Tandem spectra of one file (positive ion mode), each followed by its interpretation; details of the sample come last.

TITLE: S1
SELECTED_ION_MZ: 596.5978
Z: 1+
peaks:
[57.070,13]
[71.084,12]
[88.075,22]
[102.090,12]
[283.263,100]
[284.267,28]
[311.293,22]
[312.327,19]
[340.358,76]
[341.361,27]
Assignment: Ion formula probably C38H78NO3+. Estimated probability 0.59. RT 598 s.
Peak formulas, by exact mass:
  340.358: C22H46NO+
  312.327: C20H42NO+
  311.293: C20H39O2+
  283.263: C18H35O2+
  88.075: C4H10NO+
  57.070: C4H9+

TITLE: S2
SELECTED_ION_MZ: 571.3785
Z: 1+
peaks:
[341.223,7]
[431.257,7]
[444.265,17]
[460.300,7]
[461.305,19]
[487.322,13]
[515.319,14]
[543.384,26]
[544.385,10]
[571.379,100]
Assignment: Mass differences fit CO to 543.384. No confident formula. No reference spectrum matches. RT 598 s.

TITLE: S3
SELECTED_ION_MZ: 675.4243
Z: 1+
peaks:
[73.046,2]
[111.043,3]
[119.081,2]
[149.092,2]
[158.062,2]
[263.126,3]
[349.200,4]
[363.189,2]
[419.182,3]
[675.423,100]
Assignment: Ion formula probably C40H60NaO7+. This ion alone may not settle the call. Estimated probability 0.75. RT 599 s.
Peak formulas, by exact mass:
  675.423: C40H60NaO7+ (precursor)
  419.182: C24H28NaO5+
  349.200: C20H29O5+
  111.043: C6H7O2+

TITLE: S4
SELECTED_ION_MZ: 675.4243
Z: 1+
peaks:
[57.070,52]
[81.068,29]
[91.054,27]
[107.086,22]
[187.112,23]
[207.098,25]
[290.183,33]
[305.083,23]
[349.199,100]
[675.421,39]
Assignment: Ion formula probably C40H60NaO7+. This ion alone may not settle the call. Estimated probability 0.70. RT 599 s.
Peak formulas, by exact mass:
  675.421: C40H60NaO7+ (precursor)
  207.098: C10H16NaO3+
  187.112: C13H15O+
  107.086: C8H11+
  91.054: C7H7+
  57.070: C4H9+

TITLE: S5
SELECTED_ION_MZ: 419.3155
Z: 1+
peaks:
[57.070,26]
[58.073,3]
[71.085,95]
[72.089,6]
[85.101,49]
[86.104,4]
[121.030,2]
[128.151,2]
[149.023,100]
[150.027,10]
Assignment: Ranked ion formulas (unconfirmed): C26H43O4+ (67% of fragment height). If right, neutral C26H42O4, [M+H]+. If C26H43O4+: fragment formulas: 149.023 C8H5O3+, 85.101 C6H13+, 71.085 C5H11+, 57.070 C4H9+. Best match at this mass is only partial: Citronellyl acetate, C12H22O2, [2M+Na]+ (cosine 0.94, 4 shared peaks). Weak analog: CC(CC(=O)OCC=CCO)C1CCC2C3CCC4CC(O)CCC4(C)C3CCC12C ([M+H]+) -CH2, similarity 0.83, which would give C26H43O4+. RT 602 s.

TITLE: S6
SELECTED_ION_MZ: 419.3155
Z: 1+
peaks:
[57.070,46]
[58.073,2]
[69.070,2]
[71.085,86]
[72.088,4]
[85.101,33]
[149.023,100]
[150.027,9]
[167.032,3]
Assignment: Ranked ion formulas (unconfirmed): C26H43O4+ (66% of fragment height). If right, neutral C26H42O4, [M+H]+. If C26H43O4+: peaks explained: 149.023 C8H5O3+, 85.101 C6H13+, 71.085 C5H11+, 57.070 C4H9+. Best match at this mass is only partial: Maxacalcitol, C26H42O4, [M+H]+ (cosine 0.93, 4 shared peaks). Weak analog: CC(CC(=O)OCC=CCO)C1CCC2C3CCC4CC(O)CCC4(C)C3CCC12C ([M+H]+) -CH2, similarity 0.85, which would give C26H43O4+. RT 605 s.

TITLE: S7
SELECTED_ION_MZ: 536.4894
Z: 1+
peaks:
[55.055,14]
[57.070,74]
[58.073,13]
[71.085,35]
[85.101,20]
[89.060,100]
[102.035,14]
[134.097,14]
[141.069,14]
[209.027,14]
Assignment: Ion C30H66NO6+, likely [M+NH4]+ of C30H62O6; structure open. A better scan would help confirm this. Estimated probability 0.75. RT 605 s.
Chance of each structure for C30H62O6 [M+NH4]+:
  CCCCCCCCCCOCCOCCOCCOCCOCCOCCCCCCCCCC (0.18)
  CCCCCCCCCCCCCCCCCCCCOCCOCCOCCOCCOCCO (in silico) (0.07)
  none of these (0.75)
Peak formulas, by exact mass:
  85.101: C6H13+
  71.085: C5H11+
  57.070: C4H9+
  55.055: C4H7+

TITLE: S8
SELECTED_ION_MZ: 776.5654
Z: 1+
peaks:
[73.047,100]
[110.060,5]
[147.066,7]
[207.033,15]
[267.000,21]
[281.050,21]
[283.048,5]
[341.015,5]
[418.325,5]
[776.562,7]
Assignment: Reads as siloxane background ion. Estimated probability 0.95. RT 607 s.

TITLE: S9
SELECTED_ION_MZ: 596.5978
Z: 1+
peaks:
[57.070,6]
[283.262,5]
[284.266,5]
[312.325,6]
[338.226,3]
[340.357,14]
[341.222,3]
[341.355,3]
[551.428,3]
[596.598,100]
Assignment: Ion formula probably C38H78NO3+. Estimated probability 0.90. RT 607 s.
Peak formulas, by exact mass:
  596.598: C38H78NO3+ (precursor)
  340.357: C22H46NO+
  312.325: C20H42NO+
  283.262: C18H35O2+
  57.070: C4H9+

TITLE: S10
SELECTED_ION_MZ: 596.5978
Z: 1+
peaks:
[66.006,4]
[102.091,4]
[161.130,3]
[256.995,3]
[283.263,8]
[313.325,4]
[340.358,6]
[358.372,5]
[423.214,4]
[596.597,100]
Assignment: Composition C38H78NO3+; not identified further. RT 609 s.

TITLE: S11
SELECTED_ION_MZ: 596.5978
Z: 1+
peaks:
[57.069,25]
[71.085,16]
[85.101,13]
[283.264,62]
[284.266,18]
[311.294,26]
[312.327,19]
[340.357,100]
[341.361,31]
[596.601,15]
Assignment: Ion formula probably C38H78NO3+. Estimated probability 0.59. RT 609 s.
Peak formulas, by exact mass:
  596.601: C38H78NO3+ (precursor)
  340.357: C22H46NO+
  312.327: C20H42NO+
  311.294: C20H39O2+
  283.264: C18H35O2+
  85.101: C6H13+
  71.085: C5H11+
  57.069: C4H9+

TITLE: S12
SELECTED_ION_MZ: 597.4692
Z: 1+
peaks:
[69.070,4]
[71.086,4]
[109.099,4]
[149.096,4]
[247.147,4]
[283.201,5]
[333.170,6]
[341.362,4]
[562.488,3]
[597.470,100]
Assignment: Fragments with one fitting formula: 71.086 C5H11+, 69.070 C5H9+. No confident formula. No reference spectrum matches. RT 610 s.

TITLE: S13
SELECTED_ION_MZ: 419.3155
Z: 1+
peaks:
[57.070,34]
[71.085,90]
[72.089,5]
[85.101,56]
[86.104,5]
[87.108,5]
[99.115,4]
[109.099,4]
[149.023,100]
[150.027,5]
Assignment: Ranked ion formulas (unconfirmed): C26H43O4+ (57% of fragment height). If right, neutral C26H42O4, [M+H]+. If C26H43O4+: assigned ions: 149.023 C8H5O3+, 85.101 C6H13+, 71.085 C5H11+, 57.070 C4H9+. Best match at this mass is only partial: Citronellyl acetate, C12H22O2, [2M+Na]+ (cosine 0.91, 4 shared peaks). RT 610 s.

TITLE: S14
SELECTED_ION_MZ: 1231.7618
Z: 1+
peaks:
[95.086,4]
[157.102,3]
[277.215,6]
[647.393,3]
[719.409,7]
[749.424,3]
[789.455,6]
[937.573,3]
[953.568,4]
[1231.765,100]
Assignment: Fragments with one fitting formula: 95.086 C7H11+. No confident formula. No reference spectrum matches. RT 611 s.

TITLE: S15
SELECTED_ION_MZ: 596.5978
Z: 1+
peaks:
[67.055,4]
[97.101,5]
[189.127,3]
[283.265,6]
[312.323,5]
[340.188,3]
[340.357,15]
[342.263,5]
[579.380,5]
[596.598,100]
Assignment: Ion formula probably C38H78NO3+. RT 611 s.

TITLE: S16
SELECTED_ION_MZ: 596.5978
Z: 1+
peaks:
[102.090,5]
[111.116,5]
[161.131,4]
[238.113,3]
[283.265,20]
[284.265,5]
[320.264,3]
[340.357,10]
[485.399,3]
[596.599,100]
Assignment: Ion formula probably C38H78NO3+. RT 612 s.

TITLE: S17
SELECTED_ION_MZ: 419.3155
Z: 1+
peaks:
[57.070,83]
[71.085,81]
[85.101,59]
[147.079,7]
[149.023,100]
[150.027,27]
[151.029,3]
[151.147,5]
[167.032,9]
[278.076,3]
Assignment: Ranked ion formulas (unconfirmed): C26H43O4+ (58% of fragment height). If right, neutral C26H42O4, [M+H]+. If C26H43O4+: fragments: 151.147 C11H19+, 149.023 C8H5O3+, 85.101 C6H13+, 71.085 C5H11+, 57.070 C4H9+. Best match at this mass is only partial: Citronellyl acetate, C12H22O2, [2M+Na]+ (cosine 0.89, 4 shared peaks). RT 613 s.

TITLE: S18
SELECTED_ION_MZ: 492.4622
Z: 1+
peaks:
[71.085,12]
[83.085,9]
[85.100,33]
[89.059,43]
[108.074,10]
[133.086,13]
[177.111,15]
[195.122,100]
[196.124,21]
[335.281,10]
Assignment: Ion formula probably C28H62NO5+. Estimated probability 0.68. RT 613 s.
Chance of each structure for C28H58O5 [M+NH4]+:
  1-[2-[2-[2-(2-decoxyethoxy)ethoxy]ethoxy]ethoxy]decane, CCCCCCCCCCOCCOCCOCCOCCOCCCCCCCCCC (0.27)
  none of these (0.73)
Peak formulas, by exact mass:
  335.281: C18H39O5+
  195.122: C8H19O5+
  85.100: C6H13+
  83.085: C6H11+
  71.085: C5H11+

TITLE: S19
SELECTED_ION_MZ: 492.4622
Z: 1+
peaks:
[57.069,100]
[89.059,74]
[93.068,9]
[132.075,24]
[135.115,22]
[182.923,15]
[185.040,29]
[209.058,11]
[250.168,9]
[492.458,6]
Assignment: [M+NH4]+ of C28H58O5; a weak lead is 2-[2-[2-(2-icosoxyethoxy)ethoxy]ethoxy]ethanol, CCCCCCCCCCCCCCCCCCCCOCCOCCOCCOCCO or something close to it. A better scan would help confirm this. Estimated probability 0.51. RT 613 s.
Chance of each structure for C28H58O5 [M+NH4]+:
  2-[2-[2-(2-icosoxyethoxy)ethoxy]ethoxy]ethanol, CCCCCCCCCCCCCCCCCCCCOCCOCCOCCOCCO (0.32)
  1-[2-[2-[2-(2-butoxyethoxy)ethoxy]ethoxy]ethoxy]hexadecane, CCCCCCCCCCCCCCCCOCCOCCOCCOCCOCCCC (0.07)
  1-[2-[2-[2-(2-decoxyethoxy)ethoxy]ethoxy]ethoxy]decane, CCCCCCCCCCOCCOCCOCCOCCOCCCCCCCCCC (0.04)
  none of these (0.57)
Peak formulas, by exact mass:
  492.458: C28H62NO5+ (precursor)
  57.069: C4H9+

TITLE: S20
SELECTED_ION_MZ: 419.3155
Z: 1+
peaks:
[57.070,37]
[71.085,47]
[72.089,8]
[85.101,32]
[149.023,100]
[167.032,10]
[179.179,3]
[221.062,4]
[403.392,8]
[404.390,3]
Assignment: Ranked ion formulas (unconfirmed): C26H43O4+ (60% of fragment height). If right, neutral C26H42O4, [M+H]+. If C26H43O4+: main product ions: 149.023 C8H5O3+, 85.101 C6H13+, 71.085 C5H11+, 57.070 C4H9+. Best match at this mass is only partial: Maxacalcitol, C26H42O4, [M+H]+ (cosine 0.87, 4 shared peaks). RT 614 s.

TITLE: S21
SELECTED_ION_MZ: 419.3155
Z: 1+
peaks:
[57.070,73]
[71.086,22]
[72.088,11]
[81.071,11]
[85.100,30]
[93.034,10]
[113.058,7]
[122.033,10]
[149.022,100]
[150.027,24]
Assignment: Composition C26H43O4+; not identified further. A better scan would help confirm this. RT 614 s.

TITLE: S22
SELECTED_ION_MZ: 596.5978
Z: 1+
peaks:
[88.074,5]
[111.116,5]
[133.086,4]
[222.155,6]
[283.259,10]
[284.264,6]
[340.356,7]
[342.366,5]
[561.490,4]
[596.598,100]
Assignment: Ion formula probably C38H78NO3+. RT 614 s.

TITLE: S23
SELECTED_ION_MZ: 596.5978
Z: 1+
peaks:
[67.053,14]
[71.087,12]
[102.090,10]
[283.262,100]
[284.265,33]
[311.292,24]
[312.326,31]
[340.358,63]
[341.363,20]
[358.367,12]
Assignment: Composition C38H78NO3+; not identified further. A better scan would help confirm this. Estimated probability 0.97. RT 614 s.
Peak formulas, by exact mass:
  358.367: C22H48NO2+
  340.358: C22H46NO+
  312.326: C20H42NO+
  283.262: C18H35O2+

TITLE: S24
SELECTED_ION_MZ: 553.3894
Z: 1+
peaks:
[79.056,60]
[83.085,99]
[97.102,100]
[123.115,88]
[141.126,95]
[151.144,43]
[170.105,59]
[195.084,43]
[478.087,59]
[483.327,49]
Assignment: Ion formula probably C33H54NaO5+. A better scan would help confirm this. Much of the strong signal is not assigned to this ion. RT 615 s.

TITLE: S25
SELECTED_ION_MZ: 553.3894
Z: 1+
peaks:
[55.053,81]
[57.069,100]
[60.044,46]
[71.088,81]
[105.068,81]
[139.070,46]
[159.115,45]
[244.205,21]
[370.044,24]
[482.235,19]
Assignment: Ion formula probably C33H54NaO5+. A better scan would help confirm this. RT 615 s.

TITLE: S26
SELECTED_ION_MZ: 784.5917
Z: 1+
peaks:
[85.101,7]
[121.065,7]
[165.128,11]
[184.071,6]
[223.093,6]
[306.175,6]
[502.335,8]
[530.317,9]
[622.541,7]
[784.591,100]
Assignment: Mass differences fit C6H10O5 to 622.541. Fragments with one fitting formula: 165.128 C11H17O+, 121.065 C8H9O+, 85.101 C6H13+. No confident formula. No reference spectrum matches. RT 615 s.

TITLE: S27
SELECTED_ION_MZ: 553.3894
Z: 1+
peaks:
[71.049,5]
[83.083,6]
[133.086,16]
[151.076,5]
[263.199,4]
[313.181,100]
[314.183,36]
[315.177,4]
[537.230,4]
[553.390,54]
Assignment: Ion formula probably C30H58NaO5S+. Estimated probability 0.71. RT 615 s.
Chance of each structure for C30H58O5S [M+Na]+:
  Didodecyl 3,3'-sulphinylbispropionate, CCCCCCCCCCCCOC(=O)CC[S+]([O-])CCC(=O)OCCCCCCCCCCCC (0.20)
  none of these (0.80)
Peak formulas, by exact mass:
  553.390: C30H58NaO5S+ (precursor)
  313.181: C15H30NaO3S+
  263.199: C15H28NaO2+
  151.076: C9H11O2+
  71.049: C4H7O+

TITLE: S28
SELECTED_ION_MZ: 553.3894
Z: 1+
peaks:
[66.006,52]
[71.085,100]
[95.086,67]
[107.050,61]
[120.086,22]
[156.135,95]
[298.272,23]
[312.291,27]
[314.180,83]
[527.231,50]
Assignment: Ion formula probably C33H54NaO5+. A better scan would help confirm this. RT 615 s.

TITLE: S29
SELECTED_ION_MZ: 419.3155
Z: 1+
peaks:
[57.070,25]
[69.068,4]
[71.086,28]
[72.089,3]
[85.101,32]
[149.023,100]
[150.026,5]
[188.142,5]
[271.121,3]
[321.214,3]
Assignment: Ranked ion formulas (unconfirmed): C26H43O4+ (58% of fragment height). If right, neutral C26H42O4, [M+H]+. If C26H43O4+: fragment formulas: 149.023 C8H5O3+, 85.101 C6H13+, 71.086 C5H11+, 57.070 C4H9+. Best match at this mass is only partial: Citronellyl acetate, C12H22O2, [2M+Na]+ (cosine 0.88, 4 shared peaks). RT 616 s.

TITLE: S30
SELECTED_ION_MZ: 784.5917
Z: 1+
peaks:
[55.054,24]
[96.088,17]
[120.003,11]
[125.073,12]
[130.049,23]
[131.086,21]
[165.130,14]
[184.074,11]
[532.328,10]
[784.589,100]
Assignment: Fragments with one fitting formula: 131.086 C10H11+, 130.049 C5H8NO3+, 55.054 C4H7+. No confident formula. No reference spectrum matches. RT 617 s.

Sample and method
Organism: Tunicata
Acquired on: 6545 Q-TOF LC/MS
Study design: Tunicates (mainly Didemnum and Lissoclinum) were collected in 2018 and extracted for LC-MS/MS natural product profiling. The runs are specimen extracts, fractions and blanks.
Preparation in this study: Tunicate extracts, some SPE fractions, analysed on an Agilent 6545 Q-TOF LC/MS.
Material: tunicate
Method: Agilent 6545 Q-TOF LC/MS
Data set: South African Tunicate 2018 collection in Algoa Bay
